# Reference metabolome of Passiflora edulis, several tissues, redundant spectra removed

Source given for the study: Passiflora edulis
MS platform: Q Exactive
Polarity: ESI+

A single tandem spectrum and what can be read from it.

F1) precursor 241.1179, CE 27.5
**+++, 50-100%** 118.0653 [C8H8N+] 83.0609 [C4H7N2+] 70.0658 [C4H8N+] 241.1186 [precursor] 84.0814 [C5H10N+] 177.1023 [C10H13N2O+ loss of CH2O2 + H2O]
**++, 10-50%** 223.1073 [C11H15N2O3+ loss of H2O] 74.0244 [C2H4NO2+] 159.0917 [C10H11N2+ loss of CH6O4] 132.0809 [C9H10N+] 91.0547 [C7H7+] 134.0604 [C8H8NO+] 136.0757 [C8H10NO+] 160.0760 [C10H10NO+ loss of CH7NO3] 84.0447 [C4H6NO+] 93.0369 79.0549 [C6H7+] 110.0718 105.0702 [C8H9+] 120.0812 [C8H10N+] 71.0498 [C4H7O+] 81.0703 [C6H9+]
What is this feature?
Likely formula C11H16N2O4 ([M+H]+, ion C11H17N2O4+).
